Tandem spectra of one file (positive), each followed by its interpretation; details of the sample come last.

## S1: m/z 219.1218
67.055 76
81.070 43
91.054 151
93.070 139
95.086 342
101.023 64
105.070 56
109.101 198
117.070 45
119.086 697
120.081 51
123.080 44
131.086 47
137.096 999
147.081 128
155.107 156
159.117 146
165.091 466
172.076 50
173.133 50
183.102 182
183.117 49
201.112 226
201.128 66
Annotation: Tentatively 4-hydroxydecanedioic acid, O=C(O)CCCCCC(O)CCC(=O)O or a related isomer (C10H18O5, [M+H]+). Likely class: Hydroxy acids and derivatives. It comes off at 2.3 min.
Possible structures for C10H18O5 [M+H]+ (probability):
  Hydroxysebacic acid, O=C(O)CCCCCCC(O)CC(=O)O (30%)
  4-hydroxydecanedioic acid, O=C(O)CCCCCC(O)CCC(=O)O (5%)
  5-Hydroxysebacate, O=C(O)CCCCC(O)CCCC(=O)O (5%)
  2-Hydroxydecanedioic acid, O=C(O)CCCCCCCC(O)C(=O)O (3%)
  not listed (57%)
Peak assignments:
  m/z 67.055 C5H7+
  m/z 81.070 C6H9+
  m/z 91.054 C7H7+
  m/z 93.070 C7H9+
  m/z 95.086 C7H11+
  m/z 101.023 C4H5O3+
  m/z 105.070 C8H9+
  m/z 109.101 C8H13+
  m/z 117.070 C9H9+
  m/z 119.086 C9H11+
  m/z 123.080 C8H11O+ loss of C2H8O4
  m/z 137.096 C9H13O+ loss of CH6O4
  m/z 147.081 C10H11O+ loss of H8O4
  m/z 155.107 C9H15O2+ loss of CH2O2 + H2O
  m/z 165.091 C10H13O2+ loss of 3 H2O
  m/z 183.102 C10H15O3+ loss of 2 H2O
  m/z 201.112 C10H17O4+ loss of H2O

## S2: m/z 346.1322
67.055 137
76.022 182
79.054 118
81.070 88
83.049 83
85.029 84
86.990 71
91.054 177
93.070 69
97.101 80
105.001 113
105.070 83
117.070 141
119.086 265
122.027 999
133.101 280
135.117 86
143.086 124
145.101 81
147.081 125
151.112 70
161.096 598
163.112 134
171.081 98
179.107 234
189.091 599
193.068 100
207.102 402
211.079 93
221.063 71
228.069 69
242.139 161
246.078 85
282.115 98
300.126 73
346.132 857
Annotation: Ion C15H24NO6S+, likely [M+H]+ of C15H23NO6S; structure open. It comes off at 2.3 min.
Peak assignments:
  m/z 67.055 C5H7+
  m/z 76.022 C2H6NS+
  m/z 79.054 C6H7+
  m/z 81.070 C6H9+
  m/z 83.049 C5H7O+
  m/z 85.029 C4H5O2+
  m/z 86.990 C3H3OS+
  m/z 91.054 C7H7+
  m/z 93.070 C7H9+
  m/z 97.101 C7H13+
  m/z 105.001 C3H5O2S+
  m/z 105.070 C8H9+
  m/z 117.070 C9H9+
  m/z 119.086 C9H11+
  m/z 122.027 C3H8NO2S+
  m/z 133.101 C10H13+
  m/z 135.117 C10H15+
  m/z 143.086 C11H11+
  m/z 145.101 C11H13+
  m/z 147.081 C10H11O+
  m/z 151.112 C10H15O+
  m/z 161.096 C11H13O+
  m/z 163.112 C11H15O+
  m/z 171.081 C12H11O+
  m/z 179.107 C11H15O2+
  m/z 189.091 C12H13O2+
  m/z 193.068 C11H13OS+
  m/z 207.102 C12H15O3+
  m/z 211.079 C11H15O2S+
  m/z 221.063 C12H13O2S+
  m/z 228.069 C10H14NO3S+
  m/z 242.139 C12H20NO4+
  m/z 282.115 C14H20NO3S+ loss of CH2O2 + H2O
  m/z 300.126 C14H22NO4S+ loss of CH2O2
  m/z 346.132 C15H24NO6S+ (precursor)

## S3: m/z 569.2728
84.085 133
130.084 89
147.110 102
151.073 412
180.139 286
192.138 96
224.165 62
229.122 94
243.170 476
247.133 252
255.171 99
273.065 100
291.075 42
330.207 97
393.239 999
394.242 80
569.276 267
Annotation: Best ion formula, uncertain: C27H41N2O11+. It comes off at 2.3 min.
Peak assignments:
  m/z 180.139 C11H18NO+
  m/z 192.138 C12H18NO+
  m/z 224.165 C13H22NO2+
  m/z 229.122 C15H17O2+
  m/z 243.170 C12H23N2O3+
  m/z 247.133 C15H19O3+
  m/z 255.171 C13H23N2O3+
  m/z 273.065 C17H9N2O2+
  m/z 330.207 C20H28NO3+
  m/z 393.239 C21H33N2O5+
  m/z 569.276 C27H41N2O11+ (precursor)

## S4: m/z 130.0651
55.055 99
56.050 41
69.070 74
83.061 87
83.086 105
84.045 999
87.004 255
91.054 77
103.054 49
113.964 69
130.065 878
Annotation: Best ion formula, uncertain: C9H8N+. Possibly formed in the source. Some main peaks are unassigned, so the spectrum may be mixed. It comes off at 2.3 min.

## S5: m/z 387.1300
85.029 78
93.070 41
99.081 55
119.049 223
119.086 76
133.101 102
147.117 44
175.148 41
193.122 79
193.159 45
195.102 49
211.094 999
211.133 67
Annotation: Best ion formula, uncertain: C17H23O10+. A better scan would help confirm this. It comes off at 2.3 min.

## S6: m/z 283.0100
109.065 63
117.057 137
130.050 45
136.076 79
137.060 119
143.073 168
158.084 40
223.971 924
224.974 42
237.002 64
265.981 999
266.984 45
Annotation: Best ion formula, uncertain: C11H12BrN2O2+. It comes off at 2.4 min.
Peak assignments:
  m/z 109.065 C7H9O+
  m/z 117.057 C8H7N+•
  m/z 136.076 C8H10NO+
  m/z 137.060 C8H9O2+
  m/z 143.073 C10H9N+•
  m/z 223.971 C9H7BrNO+ loss of C2H5NO
  m/z 237.002 C10H10BrN2+ loss of CH2O2
  m/z 265.981 C11H9BrNO2+ loss of NH3

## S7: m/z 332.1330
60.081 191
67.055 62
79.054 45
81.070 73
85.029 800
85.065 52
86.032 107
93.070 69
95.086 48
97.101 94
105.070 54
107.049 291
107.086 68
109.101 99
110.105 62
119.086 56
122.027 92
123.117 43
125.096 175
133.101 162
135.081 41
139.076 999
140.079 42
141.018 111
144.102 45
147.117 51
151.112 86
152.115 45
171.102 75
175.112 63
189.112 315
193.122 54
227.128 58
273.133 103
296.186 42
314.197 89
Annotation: Ion C14H22NO8+, likely [M+NH4]+ of C14H18O8; structure open. Likely class: Organooxygen compounds. It comes off at 2.4 min.
Peak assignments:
  m/z 67.055 C5H7+
  m/z 79.054 C6H7+
  m/z 81.070 C6H9+
  m/z 85.029 C4H5O2+
  m/z 85.065 C5H9O+
  m/z 93.070 C7H9+
  m/z 95.086 C7H11+
  m/z 97.101 C7H13+
  m/z 105.070 C8H9+
  m/z 107.049 C7H7O+
  m/z 107.086 C8H11+
  m/z 109.101 C8H13+
  m/z 119.086 C9H11+
  m/z 123.117 C9H15+
  m/z 125.096 C8H13O+
  m/z 133.101 C10H13+
  m/z 135.081 C9H11O+
  m/z 139.076 C8H11O2+
  m/z 141.018 C6H5O4+
  m/z 147.117 C11H15+
  m/z 151.112 C10H15O+
  m/z 171.102 C9H15O3+
  m/z 175.112 C12H15O+
  m/z 189.112 C9H17O4+
  m/z 193.122 C12H17O2+
  m/z 227.128 C12H19O4+
  m/z 273.133 C13H21O6+ loss of CHNO2

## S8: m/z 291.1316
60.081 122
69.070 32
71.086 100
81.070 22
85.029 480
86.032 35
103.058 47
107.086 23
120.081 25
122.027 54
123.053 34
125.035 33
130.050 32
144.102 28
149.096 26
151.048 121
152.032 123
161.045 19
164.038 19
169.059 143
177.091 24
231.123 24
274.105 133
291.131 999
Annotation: Ion C13H20N2NaO4+, likely [M+Na]+ of C13H20N2O4; structure open. It comes off at 2.4 min.
Peak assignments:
  m/z 60.081 C3H10N+
  m/z 69.070 C5H9+
  m/z 71.086 C5H11+
  m/z 81.070 C6H9+
  m/z 85.029 C4H5O2+
  m/z 107.086 C8H11+
  m/z 120.081 C8H10N+
  m/z 123.053 C4H8N2NaO+
  m/z 125.035 C5H5N2O2+
  m/z 130.050 C5H8NO3+
  m/z 144.102 C7H14NO2+
  m/z 149.096 C10H13O+
  m/z 151.048 C5H8N2NaO2+
  m/z 152.032 C5H7NNaO3+
  m/z 169.059 C5H10N2NaO3+
  m/z 177.091 C11H13O2+
  m/z 274.105 C13H17NNaO4+ loss of NH3
  m/z 291.131 C13H20N2NaO4+ (precursor)

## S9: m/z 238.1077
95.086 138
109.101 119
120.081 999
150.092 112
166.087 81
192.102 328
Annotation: Ion C12H16NO4+, likely [M+H]+ of C12H15NO4; structure open. Likely class: Carboxylic acids and derivatives. It comes off at 2.4 min.
Possible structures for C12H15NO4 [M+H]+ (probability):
  N-lactoyl-phenylalanine, CC(O)C(=O)NC(Cc1ccccc1)C(=O)O (21%)
  not listed (79%)
Peak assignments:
  m/z 95.086 C7H11+
  m/z 109.101 C8H13+
  m/z 120.081 C8H10N+
  m/z 150.092 C9H12NO+ loss of C3H4O3
  m/z 166.087 C9H12NO2+ loss of C3H4O2
  m/z 192.102 C11H14NO2+ loss of CH2O2

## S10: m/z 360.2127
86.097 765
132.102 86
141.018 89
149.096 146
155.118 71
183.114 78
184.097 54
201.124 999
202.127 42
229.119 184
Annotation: Tentatively Asp-Ile-Ile, CCC(C)C(NC(=O)C(NC(=O)C(N)CC(=O)O)C(C)CC)C(=O)O or a related isomer (C16H29N3O6, [M+H]+). It comes off at 2.4 min.
Peak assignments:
  m/z 86.097 C5H12N+
  m/z 132.102 C6H14NO2+
  m/z 141.018 C6H5O4+
  m/z 149.096 C10H13O+
  m/z 155.118 C8H15N2O+
  m/z 184.097 C9H14NO3+
  m/z 201.124 C9H17N2O3+
  m/z 229.119 C10H17N2O4+

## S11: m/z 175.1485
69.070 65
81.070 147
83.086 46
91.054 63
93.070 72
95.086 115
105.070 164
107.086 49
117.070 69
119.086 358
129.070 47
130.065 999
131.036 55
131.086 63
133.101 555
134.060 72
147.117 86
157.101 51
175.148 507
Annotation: The ion is C13H19+. It comes off at 2.4 min.
Peak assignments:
  m/z 69.070 C5H9+
  m/z 81.070 C6H9+ loss of C7H10
  m/z 83.086 C6H11+ loss of C7H8
  m/z 91.054 C7H7+ loss of C6H12
  m/z 93.070 C7H9+ loss of C6H10
  m/z 95.086 C7H11+ loss of C6H8
  m/z 105.070 C8H9+ loss of C5H10
  m/z 107.086 C8H11+ loss of C5H8
  m/z 117.070 C9H9+ loss of C4H10
  m/z 119.086 C9H11+ loss of C4H8
  m/z 131.086 C10H11+ loss of C3H8
  m/z 133.101 C10H13+ loss of C3H6
  m/z 147.117 C11H15+ loss of C2H4
  m/z 175.148 C13H19+ (precursor)

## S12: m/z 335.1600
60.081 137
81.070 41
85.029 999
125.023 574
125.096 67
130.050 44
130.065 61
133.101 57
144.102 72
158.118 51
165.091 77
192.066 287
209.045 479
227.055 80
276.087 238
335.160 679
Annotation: Ion C17H23N2O5+, likely [M+H]+ of C17H22N2O5; structure open. It comes off at 2.4 min.
Peak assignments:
  m/z 60.081 C3H10N+
  m/z 81.070 C6H9+
  m/z 85.029 C4H5O2+
  m/z 125.023 C6H5O3+
  m/z 125.096 C8H13O+
  m/z 130.050 C5H8NO3+
  m/z 130.065 C9H8N+
  m/z 133.101 C10H13+
  m/z 144.102 C7H14NO2+
  m/z 158.118 C8H16NO2+
  m/z 165.091 C10H13O2+
  m/z 192.066 C10H10NO3+
  m/z 209.045 C10H9O5+
  m/z 276.087 C14H14NO5+ loss of C3H9N
  m/z 335.160 C17H23N2O5+ (precursor)

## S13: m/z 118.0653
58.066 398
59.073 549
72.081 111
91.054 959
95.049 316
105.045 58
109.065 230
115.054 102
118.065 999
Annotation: The ion is C8H8N+. Possibly formed in the source. It comes off at 2.5 min.

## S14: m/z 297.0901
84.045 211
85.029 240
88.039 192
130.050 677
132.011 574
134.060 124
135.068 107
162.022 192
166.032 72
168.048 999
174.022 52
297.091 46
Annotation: Candidate ion formulas, none certain: C13H17N2O4S+ (95% of fragment height). Top candidate: [M+H]+ of C13H16N2O4S. If C13H17N2O4S+: peaks explained: 174.022 C6H8NO3S+, 168.048 C8H10NOS+, 166.032 C8H8NOS+, 162.022 C5H8NO3S+, 134.060 C8H8NO+, 132.011 C4H6NO2S+, 130.050 C5H8NO3+, 88.039 C3H6NO2+, 85.029 C4H5O2+, 84.045 C4H6NO+. Mass differences fit C5H7NO3 to 168.048. It comes off at 2.5 min.

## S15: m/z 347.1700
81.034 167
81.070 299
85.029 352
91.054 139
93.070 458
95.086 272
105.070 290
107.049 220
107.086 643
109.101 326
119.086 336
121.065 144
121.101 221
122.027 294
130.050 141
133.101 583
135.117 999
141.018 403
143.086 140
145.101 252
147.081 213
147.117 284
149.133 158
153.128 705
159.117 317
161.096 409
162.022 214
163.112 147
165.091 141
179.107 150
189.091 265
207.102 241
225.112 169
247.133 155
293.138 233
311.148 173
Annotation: Ion C16H27O8+, likely [M+H]+ of C16H26O8; structure open. It comes off at 2.5 min.
Peak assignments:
  m/z 81.034 C5H5O+
  m/z 81.070 C6H9+
  m/z 85.029 C4H5O2+
  m/z 91.054 C7H7+
  m/z 93.070 C7H9+
  m/z 95.086 C7H11+
  m/z 105.070 C8H9+
  m/z 107.049 C7H7O+
  m/z 107.086 C8H11+
  m/z 109.101 C8H13+
  m/z 119.086 C9H11+
  m/z 121.065 C8H9O+
  m/z 121.101 C9H13+
  m/z 133.101 C10H13+
  m/z 135.117 C10H15+
  m/z 141.018 C6H5O4+
  m/z 143.086 C11H11+
  m/z 145.101 C11H13+
  m/z 147.081 C10H11O+
  m/z 147.117 C11H15+
  m/z 149.133 C11H17+
  m/z 153.128 C10H17O+
  m/z 159.117 C12H15+
  m/z 161.096 C11H13O+
  m/z 163.112 C11H15O+
  m/z 165.091 C10H13O2+
  m/z 179.107 C11H15O2+
  m/z 189.091 C12H13O2+
  m/z 225.112 C12H17O4+
  m/z 247.133 C15H19O3+
  m/z 293.138 C16H21O5+ loss of 3 H2O
  m/z 311.148 C16H23O6+ loss of 2 H2O

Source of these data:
Sample origin: Homo sapiens
Instrument: Q Exactive
Clinical group: healthy
Method: C18 positive ESI, Q Exactive
Extract: methanol
Material: urine
Study: Amerindians UrbanizationGradient
Tags: feces, urine, skin, urban
